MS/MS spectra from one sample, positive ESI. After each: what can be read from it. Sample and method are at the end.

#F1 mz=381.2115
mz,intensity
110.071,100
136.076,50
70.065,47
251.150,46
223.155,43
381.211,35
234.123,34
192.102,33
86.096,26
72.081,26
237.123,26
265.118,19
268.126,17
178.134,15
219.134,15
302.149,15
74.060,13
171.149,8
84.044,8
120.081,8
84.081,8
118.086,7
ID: Likely formula C16H30N4O5 ([M+Na]+, ion C16H30N4NaO5+). Another ion of the same compound would help confirm this. (p = 0.75). Retention 101 s.
Fragment ions: 70.065 = C4H8N+; 72.081 = C4H10N+; 74.060 = C3H8NO+; 84.044 = C4H6NO+; 84.081 = C5H10N+; 86.096 = C5H12N+; 110.071 = C5H8N3+; 118.086 = C5H12NO2+; 120.081 = C8H10N+; 136.076 = C8H10NO+; 171.149 = C9H19N2O+; 178.134 = C10H16N3+; 192.102 = C11H14NO2+; 219.134 = C9H19N2O4+; 237.123 = C12H17N2O3+; 265.118 = C13H17N2O4+; 268.126 = C10H19N3NaO4+; 381.211 = C16H30N4NaO5+ precursor

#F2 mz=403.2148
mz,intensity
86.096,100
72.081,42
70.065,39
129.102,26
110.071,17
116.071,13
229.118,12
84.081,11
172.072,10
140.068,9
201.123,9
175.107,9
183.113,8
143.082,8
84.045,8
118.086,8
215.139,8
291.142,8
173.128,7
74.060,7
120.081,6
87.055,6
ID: By mass alone: 120.081 C8H10N+, 118.086 C5H12NO2+, 116.071 C5H10NO2+, 87.055 C3H7N2O+, 86.096 C5H12N+, 84.081 C5H10N+, 84.045 C4H6NO+, 74.060 C3H8NO+, 72.081 C4H10N+, 70.065 C4H8N+. Formula: undetermined. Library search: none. Retention 102 s.

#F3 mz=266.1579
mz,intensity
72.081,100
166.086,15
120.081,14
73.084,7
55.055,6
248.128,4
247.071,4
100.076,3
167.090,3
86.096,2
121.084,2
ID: Tentatively Valylphenylalanine, CC(C)C(N)C(=O)NC(Cc1ccccc1)C(=O)O or a related isomer (C14H20N2O3, [M+H]+). The selected precursor is its M+1 isotope peak. (p = 0.68). Retention 103 s.

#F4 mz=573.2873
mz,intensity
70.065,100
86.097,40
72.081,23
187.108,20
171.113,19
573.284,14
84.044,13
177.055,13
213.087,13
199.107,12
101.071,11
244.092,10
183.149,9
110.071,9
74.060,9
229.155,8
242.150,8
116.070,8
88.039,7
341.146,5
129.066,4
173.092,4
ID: By mass alone: 116.070 C5H10NO2+, 101.071 C4H9N2O+, 88.039 C3H6NO2+, 86.097 C5H12N+, 84.044 C4H6NO+, 74.060 C3H8NO+, 72.081 C4H10N+, 70.065 C4H8N+. Formula: undetermined. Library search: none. Retention 103 s.

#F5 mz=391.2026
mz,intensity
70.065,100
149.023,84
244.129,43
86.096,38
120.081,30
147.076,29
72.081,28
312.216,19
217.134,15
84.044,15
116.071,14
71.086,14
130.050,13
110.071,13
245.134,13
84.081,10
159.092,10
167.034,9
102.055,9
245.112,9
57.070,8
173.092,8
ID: By mass alone: 173.092 C7H13N2O3+, 159.092 C10H11N2+, 147.076 C5H11N2O3+, 130.050 C5H8NO3+, 120.081 C8H10N+, 116.071 C5H10NO2+, 102.055 C4H8NO2+, 86.096 C5H12N+, 84.081 C5H10N+, 84.044 C4H6NO+, 72.081 C4H10N+, 71.086 C5H11+, 70.065 C4H8N+, 57.070 C4H9+. Formula: undetermined. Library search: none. Retention 104 s.

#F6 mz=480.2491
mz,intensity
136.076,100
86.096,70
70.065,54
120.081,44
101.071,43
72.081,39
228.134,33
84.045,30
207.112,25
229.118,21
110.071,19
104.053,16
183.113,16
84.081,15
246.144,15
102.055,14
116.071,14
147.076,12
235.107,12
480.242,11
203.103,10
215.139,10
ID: By mass alone: 147.076 C5H11N2O3+, 120.081 C8H10N+, 116.071 C5H10NO2+, 102.055 C4H8NO2+, 101.071 C4H9N2O+, 86.096 C5H12N+, 84.081 C5H10N+, 84.045 C4H6NO+, 72.081 C4H10N+, 70.065 C4H8N+. Tentative formulas, best first: C27H34N3O5+, score 0.10. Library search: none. Retention 104 s.

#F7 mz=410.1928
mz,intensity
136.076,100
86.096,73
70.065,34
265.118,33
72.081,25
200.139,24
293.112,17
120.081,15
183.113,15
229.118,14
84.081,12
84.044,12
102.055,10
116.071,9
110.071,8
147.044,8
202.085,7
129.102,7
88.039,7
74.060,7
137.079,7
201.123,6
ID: Tentatively Glu-Tyr-Val, CC(C)C(NC(=O)C(Cc1ccc(O)cc1)NC(=O)C(N)CCC(=O)O)C(=O)O or a related isomer (C19H27N3O7, [M+H]+). (p = 0.52). Retention 104 s.
Fragment ions: 70.065 = C4H8N+; 72.081 = C4H10N+; 74.060 = C3H8NO+; 84.044 = C4H6NO+; 84.081 = C5H10N+; 86.096 = C5H12N+; 88.039 = C3H6NO2+; 102.055 = C4H8NO2+; 110.071 = C5H8N3+; 116.071 = C5H10NO2+; 120.081 = C8H10N+; 129.102 = C6H13N2O+; 136.076 = C8H10NO+; 147.044 = C9H7O2+; 183.113 = C9H15N2O2+; 200.139 = C9H18N3O2+; 201.123 = C9H17N2O3+; 202.085 = C12H12NO2+; 229.118 = C10H17N2O4+; 265.118 = C13H17N2O4+; 293.112 = C14H17N2O5+
Possible structures for C19H27N3O7 [M+H]+ (probability): Tyr-Glu-Val, CC(C)C(NC(=O)C(CCC(=O)O)NC(=O)C(N)Cc1ccc(O)cc1)C(=O)O: 14%; Glu-Tyr-Val, CC(C)C(NC(=O)C(Cc1ccc(O)cc1)NC(=O)C(N)CCC(=O)O)C(=O)O: 5%; not listed: 81%

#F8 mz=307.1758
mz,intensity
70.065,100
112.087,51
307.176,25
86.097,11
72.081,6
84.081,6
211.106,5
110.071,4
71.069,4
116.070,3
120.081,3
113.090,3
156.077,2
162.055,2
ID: By mass alone: 86.097 C5H12N+, 84.081 C5H10N+, 72.081 C4H10N+, 70.065 C4H8N+. Tentative formulas, best first: C15H23N4O3+, score 0.25. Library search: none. Retention 105 s.

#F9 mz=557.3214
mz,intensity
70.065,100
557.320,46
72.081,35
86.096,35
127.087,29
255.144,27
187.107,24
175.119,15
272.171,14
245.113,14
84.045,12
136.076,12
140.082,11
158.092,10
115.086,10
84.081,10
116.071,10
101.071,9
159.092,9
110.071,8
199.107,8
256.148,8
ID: Ion formula probably C27H41N8O5+. Another ion of the same compound would help confirm this. (p = 0.58). Retention 106 s.
Fragment ions: 70.065 = C4H8N+; 72.081 = C4H10N+; 84.045 = C4H6NO+; 84.081 = C5H10N+; 86.096 = C5H12N+; 101.071 = C4H9N2O+; 110.071 = C5H8N3+; 115.086 = C5H11N2O+; 116.071 = C5H10NO2+; 127.087 = C6H11N2O+; 136.076 = C8H10NO+; 140.082 = C6H10N3O+; 158.092 = C6H12N3O2+; 159.092 = C10H11N2+; 175.119 = C6H15N4O2+; 187.107 = C8H15N2O3+; 199.107 = C9H15N2O3+; 255.144 = C11H19N4O3+; 272.171 = C11H22N5O3+; 557.320 = C27H41N8O5+ precursor

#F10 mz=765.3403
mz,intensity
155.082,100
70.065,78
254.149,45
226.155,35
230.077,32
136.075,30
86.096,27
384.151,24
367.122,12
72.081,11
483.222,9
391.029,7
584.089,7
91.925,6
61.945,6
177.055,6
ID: By mass alone: 86.096 C5H12N+, 72.081 C4H10N+, 70.065 C4H8N+. Formula: undetermined. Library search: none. Retention 107 s.

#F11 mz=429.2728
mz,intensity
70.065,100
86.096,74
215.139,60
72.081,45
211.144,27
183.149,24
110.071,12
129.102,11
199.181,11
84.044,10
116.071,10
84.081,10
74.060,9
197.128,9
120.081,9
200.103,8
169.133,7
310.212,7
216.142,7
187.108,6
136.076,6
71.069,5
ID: Ion formula probably C20H37N4O6+. A better scan would help confirm this. (p = 0.82). Retention 107 s.
Fragment ions: 70.065 = C4H8N+; 72.081 = C4H10N+; 74.060 = C3H8NO+; 84.044 = C4H6NO+; 84.081 = C5H10N+; 86.096 = C5H12N+; 110.071 = C5H8N3+; 116.071 = C5H10NO2+; 120.081 = C8H10N+; 129.102 = C6H13N2O+; 136.076 = C8H10NO+; 169.133 = C9H17N2O+; 183.149 = C10H19N2O+; 187.108 = C8H15N2O3+; 197.128 = C10H17N2O2+; 199.181 = C11H23N2O+; 200.103 = C8H14N3O3+; 211.144 = C11H19N2O2+; 215.139 = C10H19N2O3+; 310.212 = C16H28N3O3+

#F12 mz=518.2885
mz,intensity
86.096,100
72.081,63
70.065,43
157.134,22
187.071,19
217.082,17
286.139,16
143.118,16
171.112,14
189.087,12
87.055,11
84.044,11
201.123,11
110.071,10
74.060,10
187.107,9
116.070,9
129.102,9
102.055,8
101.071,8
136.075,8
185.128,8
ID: By mass alone: 116.070 C5H10NO2+, 102.055 C4H8NO2+, 101.071 C4H9N2O+, 87.055 C3H7N2O+, 86.096 C5H12N+, 84.044 C4H6NO+, 74.060 C3H8NO+, 72.081 C4H10N+, 70.065 C4H8N+. Formula: undetermined. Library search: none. Retention 107 s.

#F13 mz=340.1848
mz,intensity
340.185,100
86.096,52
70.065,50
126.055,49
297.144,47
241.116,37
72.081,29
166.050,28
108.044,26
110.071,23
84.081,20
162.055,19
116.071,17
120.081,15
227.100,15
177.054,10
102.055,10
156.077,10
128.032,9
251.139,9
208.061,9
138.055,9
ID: Likely formula C14H27N3O5 ([M+Na]+, ion C14H27N3NaO5+). Another ion of the same compound would help confirm this. (p = 0.81). Retention 108 s.
Fragment ions: 70.065 = C4H8N+; 72.081 = C4H10N+; 84.081 = C5H10N+; 86.096 = C5H12N+; 102.055 = C4H8NO2+; 108.044 = C6H6NO+; 110.071 = C5H8N3+; 116.071 = C5H10NO2+; 120.081 = C8H10N+; 126.055 = C6H8NO2+; 128.032 = C3H7NNaO3+; 138.055 = C7H8NO2+; 156.077 = C6H10N3O2+; 162.055 = C9H8NO2+; 166.050 = C8H8NO3+; 177.054 = C10H9O3+; 227.100 = C8H16N2NaO4+; 241.116 = C9H18N2NaO4+ loss of C5H9NO; 251.139 = C13H19N2O3+ loss of CH8NNaO2; 297.144 = C12H22N2NaO5+ loss of C2H5N; 340.185 = C14H27N3NaO5+ precursor

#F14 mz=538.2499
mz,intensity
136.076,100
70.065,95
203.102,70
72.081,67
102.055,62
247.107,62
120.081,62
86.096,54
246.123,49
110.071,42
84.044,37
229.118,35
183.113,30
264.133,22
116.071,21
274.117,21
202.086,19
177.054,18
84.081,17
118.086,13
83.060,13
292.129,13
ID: Likely formula C24H35N5O9 ([M+H]+, ion C24H36N5O9+). (p = 0.86). Retention 109 s.
Fragment ions: 70.065 = C4H8N+; 72.081 = C4H10N+; 83.060 = C4H7N2+; 84.044 = C4H6NO+; 84.081 = C5H10N+; 86.096 = C5H12N+; 102.055 = C4H8NO2+; 110.071 = C5H8N3+; 116.071 = C5H10NO2+; 118.086 = C5H12NO2+; 120.081 = C8H10N+; 136.076 = C8H10NO+; 177.054 = C10H9O3+; 183.113 = C9H15N2O2+; 202.086 = C12H12NO2+; 203.102 = C8H15N2O4+; 229.118 = C10H17N2O4+; 246.123 = C13H16N3O2+; 247.107 = C13H15N2O3+; 264.133 = C13H18N3O3+; 274.117 = C14H16N3O3+; 292.129 = C14H18N3O4+
Possible structures for C24H35N5O9 [M+H]+ (probability): CC(C)C(NC(=O)C(CCC(=O)O)NC(=O)C(Cc1ccc(O)cc1)NC(=O)C(N)CCC(N)=O)C(=O)O (in silico): 12%; not listed: 88%

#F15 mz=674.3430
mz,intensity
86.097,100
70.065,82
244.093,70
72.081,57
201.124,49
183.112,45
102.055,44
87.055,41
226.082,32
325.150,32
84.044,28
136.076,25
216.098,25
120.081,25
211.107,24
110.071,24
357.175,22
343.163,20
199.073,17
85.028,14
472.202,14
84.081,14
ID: By mass alone: 120.081 C8H10N+, 102.055 C4H8NO2+, 87.055 C3H7N2O+, 86.097 C5H12N+, 85.028 C4H5O2+, 84.081 C5H10N+, 84.044 C4H6NO+, 72.081 C4H10N+, 70.065 C4H8N+. Formula: undetermined. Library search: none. Retention 109 s.

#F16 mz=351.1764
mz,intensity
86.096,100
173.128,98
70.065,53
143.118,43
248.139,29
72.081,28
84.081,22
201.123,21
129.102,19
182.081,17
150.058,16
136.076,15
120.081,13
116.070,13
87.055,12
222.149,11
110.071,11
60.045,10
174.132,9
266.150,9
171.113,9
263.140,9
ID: Ion formula probably C14H27N2O8+. This spectrum alone may not be enough to confirm it. (p = 0.56). Retention 109 s.
Fragment ions: 60.045 = C2H6NO+; 70.065 = C4H8N+; 72.081 = C4H10N+; 84.081 = C5H10N+; 86.096 = C5H12N+; 87.055 = C3H7N2O+; 116.070 = C5H10NO2+; 120.081 = C8H10N+; 129.102 = C6H13N2O+; 136.076 = C8H10NO+; 143.118 = C7H15N2O+; 171.113 = C8H15N2O2+; 173.128 = C8H17N2O2+; 182.081 = C9H12NO3+; 201.123 = C9H17N2O3+; 222.149 = C13H20NO2+

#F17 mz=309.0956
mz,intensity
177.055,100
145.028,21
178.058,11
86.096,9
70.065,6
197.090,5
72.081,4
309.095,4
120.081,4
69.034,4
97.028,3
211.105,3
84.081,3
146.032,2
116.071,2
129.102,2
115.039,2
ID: Ion formula probably C15H17O7+. (p = 0.70). Retention 110 s.
Fragment ions: 145.028 = C9H5O2+; 177.055 = C10H9O3+; 309.095 = C15H17O7+ precursor
Possible structures for C15H18O8 [M+H-H2O]+ (probability): COc1cc(C=CC(=O)OC2OC(CO)C(O)C2O)ccc1O: 5%; COc1cc(C=CC(=O)O)ccc1OC1OC(CO)C(O)C1O (in silico): 4%; 5-O-(trans-feruloyl)-arabinofuranose, COc1cc(C=CC(=O)OCC2OC(O)C(O)C2O)ccc1O: 4%; not listed: 87%

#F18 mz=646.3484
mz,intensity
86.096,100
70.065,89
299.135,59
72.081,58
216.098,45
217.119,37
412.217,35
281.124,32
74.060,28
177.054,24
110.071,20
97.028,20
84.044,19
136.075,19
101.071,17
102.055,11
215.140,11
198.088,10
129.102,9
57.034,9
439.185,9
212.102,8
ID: By mass alone: 102.055 C4H8NO2+, 101.071 C4H9N2O+, 86.096 C5H12N+, 84.044 C4H6NO+, 74.060 C3H8NO+, 72.081 C4H10N+, 70.065 C4H8N+, 57.034 C3H5O+. Formula: undetermined. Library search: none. Retention 111 s.

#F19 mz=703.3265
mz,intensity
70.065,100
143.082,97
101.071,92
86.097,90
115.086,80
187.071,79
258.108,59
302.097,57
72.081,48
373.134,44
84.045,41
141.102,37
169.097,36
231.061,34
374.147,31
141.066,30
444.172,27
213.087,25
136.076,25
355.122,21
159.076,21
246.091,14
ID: By mass alone: 159.076 C6H11N2O3+, 141.066 C6H9N2O2+, 115.086 C5H11N2O+, 101.071 C4H9N2O+, 86.097 C5H12N+, 84.045 C4H6NO+, 72.081 C4H10N+, 70.065 C4H8N+. Formula: undetermined. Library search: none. Retention 111 s.

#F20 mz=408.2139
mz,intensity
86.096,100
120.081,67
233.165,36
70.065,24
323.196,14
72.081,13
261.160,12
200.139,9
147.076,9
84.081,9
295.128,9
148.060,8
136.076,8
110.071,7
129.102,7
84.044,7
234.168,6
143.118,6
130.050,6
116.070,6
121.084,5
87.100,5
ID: Tentatively Leu-Glu-Phe, CC(C)CC(N)C(=O)NC(CCC(=O)O)C(=O)NC(Cc1ccccc1)C(=O)O or a related isomer (C20H29N3O6, [M+H]+). (p = 0.52). Retention 111 s.
Fragment ions: 70.065 = C4H8N+; 72.081 = C4H10N+; 84.044 = C4H6NO+; 84.081 = C5H10N+; 86.096 = C5H12N+; 110.071 = C5H8N3+; 116.070 = C5H10NO2+; 120.081 = C8H10N+; 129.102 = C6H13N2O+; 130.050 = C5H8NO3+; 136.076 = C8H10NO+; 143.118 = C7H15N2O+; 147.076 = C5H11N2O3+; 148.060 = C5H10NO4+; 200.139 = C9H18N3O2+; 233.165 = C14H21N2O+; 261.160 = C15H21N2O2+; 295.128 = C14H19N2O5+; 323.196 = C17H27N2O4+ loss of C3H3NO2

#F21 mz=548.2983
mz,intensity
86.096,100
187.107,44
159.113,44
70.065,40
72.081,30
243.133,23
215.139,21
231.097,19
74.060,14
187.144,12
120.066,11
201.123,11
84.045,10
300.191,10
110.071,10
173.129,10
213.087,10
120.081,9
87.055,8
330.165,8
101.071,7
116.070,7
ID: By mass alone: 120.081 C8H10N+, 120.066 C4H10NO3+, 116.070 C5H10NO2+, 101.071 C4H9N2O+, 87.055 C3H7N2O+, 86.096 C5H12N+, 84.045 C4H6NO+, 74.060 C3H8NO+, 72.081 C4H10N+, 70.065 C4H8N+. Formula: undetermined. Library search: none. Retention 112 s.

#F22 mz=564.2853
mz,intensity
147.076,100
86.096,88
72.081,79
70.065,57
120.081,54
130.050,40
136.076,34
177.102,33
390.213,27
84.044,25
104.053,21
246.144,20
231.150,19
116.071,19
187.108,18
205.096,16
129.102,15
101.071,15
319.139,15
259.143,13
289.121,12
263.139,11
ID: By mass alone: 130.050 C5H8NO3+, 120.081 C8H10N+, 116.071 C5H10NO2+, 101.071 C4H9N2O+, 86.096 C5H12N+, 84.044 C4H6NO+, 72.081 C4H10N+, 70.065 C4H8N+. Formula: undetermined. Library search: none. Retention 112 s.

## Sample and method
Organism or sample type: Mus musculus
Instrument: Q Exactive
Strain: C57BL/6N
Method: C18 UHPLC, Q Exactive, positive mode
Material: feces
Title: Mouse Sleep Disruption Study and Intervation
